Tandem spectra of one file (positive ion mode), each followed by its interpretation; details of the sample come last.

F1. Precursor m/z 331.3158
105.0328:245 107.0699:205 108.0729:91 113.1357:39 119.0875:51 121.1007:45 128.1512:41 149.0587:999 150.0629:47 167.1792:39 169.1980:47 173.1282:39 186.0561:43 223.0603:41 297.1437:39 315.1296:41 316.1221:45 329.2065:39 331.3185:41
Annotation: Tentative composition C20H43O3+. RT = 8.1 min

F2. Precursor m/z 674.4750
97.0981:164 111.0780:133[C7H11O+] 135.0776:150 139.0750:181[C8H11O2+] 157.0861:109[C8H13O3+] 171.0992:143[C9H15O3+] 213.1106:399[C11H17O4+] 227.1266:583[C12H19O4+] 228.1285:136 313.2689:130[C19H37O3+] 337.1050:130 365.1351:218 383.2047:805 384.2100:112 401.2157:999[C20H33O8+] 402.2161:239 417.2541:123 469.3514:303[C27H49O6+] 470.3463:198[C26H48NO6+] 483.3670:453[C28H51O6+] 484.3674:232 639.4453:713[C36H63O9+ (H2O + NH3 lost)] 640.4491:208 657.4549:109[C36H65O10+ (NH3 lost)] 671.4535:116 671.4903:126 672.4669:157 674.4811:225[C36H68NO10+ (precursor)]
Annotation: Tentative composition C36H68NO10+. RT = 8.1 min

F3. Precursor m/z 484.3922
92.0601:43 98.1059:45 99.0453:91[C5H7O2+] 101.0597:45[C5H9O2+] 105.0707:49[C8H9+] 113.0585:52[C6H9O2+] 121.1007:97[C9H13+] 123.0800:41[C8H11O+] 125.0686:60 129.0582:49 133.0725:41 133.1011:66[C10H13+] 137.0958:62[C9H13O+] 141.0718:41 147.1153:43[C11H15+] 155.0952:51 175.1120:177[C12H15O+] 183.0985:47[C10H15O3+] 193.1220:468[C12H17O2+] 194.1225:68 195.1366:66[C12H19O2+] 205.0818:47 211.1319:999[C12H19O3+] 212.1348:272 228.1789:52 449.3394:49 482.3844:43 484.3871:82
Annotation: Tentative composition C28H54NO5+. Confidence 0.69. RT = 8.5 min

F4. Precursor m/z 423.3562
105.0691:119[C8H9+] 107.0839:134[C8H11+] 109.1001:138[C8H13+] 119.0831:115[C9H11+] 121.0998:255[C9H13+] 123.1159:117[C9H15+] 133.1007:159[C10H13+] 135.1149:89[C10H15+] 137.1313:83[C10H17+] 147.1151:135[C11H15+] 149.1333:88[C11H17+] 161.1323:82[C12H17+] 163.1457:98[C12H19+] 193.1591:144[C13H21O+] 201.1632:183[C15H21+] 203.1791:116[C15H23+] 205.1929:250[C15H25+] 217.1951:276[C16H25+] 218.1949:98 219.1723:396[C15H23O+] 231.1731:98[C16H23O+] 259.2048:82[C18H27O+] 271.2406:112[C20H31+] 327.2678:999[C23H35O+ (C7H12 lost)] 328.2698:307 329.2738:78 339.2670:268[C24H35O+ (C6H12 lost)] 423.3607:938[C30H47O+ (precursor)]
Annotation: C30H47O+; most likely C30H46O as [M+H]+. No structure assigned. Confidence 0.83. RT = 8.5 min

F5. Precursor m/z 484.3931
93.0679:39 99.0430:61[C5H7O2+] 101.0582:57[C5H9O2+] 111.0822:45 113.0610:38 118.0701:35 119.0848:60[C9H11+] 129.0559:79 130.0578:35 133.1005:133[C10H13+] 147.1142:67[C11H15+] 175.1107:179[C12H15O+] 176.1146:55 193.1222:227[C12H17O2+] 194.1255:119 195.1372:66[C12H19O2+] 211.1317:999[C12H19O3+] 212.1330:147 213.1441:42 229.2011:39 241.0808:38 405.3369:36 423.3432:38 449.3520:41 451.3808:90 462.3321:42 465.3739:41 481.3646:36
Annotation: Tentative composition C28H54NO5+. Confidence 0.69. RT = 8.5 min

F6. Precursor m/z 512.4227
91.0543:46[C7H7+] 95.0879:56 97.0631:32 99.0442:46[C5H7O2+] 101.0561:36 105.0681:53[C8H9+] 113.0595:75[C6H9O2+] 121.0996:43[C9H13+] 130.0579:32 133.1008:127[C10H13+] 147.1158:40 149.1346:51 151.1141:47 165.1283:56[C11H17O+] 175.1089:124[C12H15O+] 177.1252:33 193.1217:330[C12H17O2+] 194.1231:39 195.1380:153[C12H19O2+] 196.1390:44 211.1321:999[C12H19O3+] 212.1360:314 213.1371:48 469.3439:30 475.4193:30
Annotation: Tentative composition C30H58NO5+. Confidence 0.55. RT = 8.9 min

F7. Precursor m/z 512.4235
99.0432:70[C5H7O2+] 113.0601:37 129.0541:63[C6H9O3+] 133.1009:52[C10H13+] 175.1108:91[C12H15O+] 177.0890:43[C11H13O2+] 193.1219:303[C12H17O2+] 194.1248:30 195.1370:51[C12H19O2+] 211.1321:999[C12H19O3+] 212.1353:165 213.1357:30
Annotation: Tentative composition C30H58NO5+. Confidence 0.57. RT = 9.0 min

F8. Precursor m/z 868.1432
115.1113:344[C7H15O+] 117.0881:655 173.1555:999 175.1313:524 185.1327:589 233.1744:737 239.1432:377 257.1610:409 257.2152:377 275.1864:442 291.2187:557 337.1141:360 343.2119:377 366.1370:393 369.2723:393 414.3853:393 445.3142:360 523.3418:524 539.4116:491 611.9297:508 775.5417:524 822.6103:360 859.6189:344 864.6153:409 865.1478:393 865.2952:360 865.5740:344 865.6253:393
Annotation: Tentative composition C25H41N7O19P3S+. Confidence 0.55. RT = 9.0 min

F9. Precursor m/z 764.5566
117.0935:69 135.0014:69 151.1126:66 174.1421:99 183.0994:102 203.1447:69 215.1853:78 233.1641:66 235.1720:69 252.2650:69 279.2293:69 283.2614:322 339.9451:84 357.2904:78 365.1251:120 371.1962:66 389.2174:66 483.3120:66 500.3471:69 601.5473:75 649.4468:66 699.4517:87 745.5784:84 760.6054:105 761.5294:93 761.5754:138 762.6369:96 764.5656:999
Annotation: Tentative composition C42H79NNaO9+. Another ion of the same compound would help confirm this. RT = 9.3 min

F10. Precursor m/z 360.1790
105.0328:391[C7H5O+] 163.0747:999[C10H11O2+] 164.0780:115
Annotation: [M+NH4]+ of C20H22O5; probably Di(propylene glycol) dibenzoate, CC(COCC(C)OC(=O)c1ccccc1)OC(=O)c1ccccc1 or a near isomer. Class: Benzene and substituted derivatives. Confidence 0.83. RT = 9.6 min.
Chance of each structure for C20H22O5 [M+NH4]+: Di(propylene glycol) dibenzoate, CC(COCC(C)OC(=O)c1ccccc1)OC(=O)c1ccccc1: 0.34; 2-(2-benzoyloxypropoxy)propyl benzoate, CC(COC(=O)c1ccccc1)OCC(C)OC(=O)c1ccccc1: 0.14; 2-(1-benzoyloxypropan-2-yloxy)propyl benzoate, CC(COC(=O)c1ccccc1)OC(C)COC(=O)c1ccccc1: 0.06; 3-(3-benzoyloxypropoxy)propyl benzoate, O=C(OCCCOCCCOC(=O)c1ccccc1)c1ccccc1: 0.04; none of these: 0.42

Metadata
Organism or sample type: Homo sapiens
MS platform: maXis
Material: skin swab
Dataset: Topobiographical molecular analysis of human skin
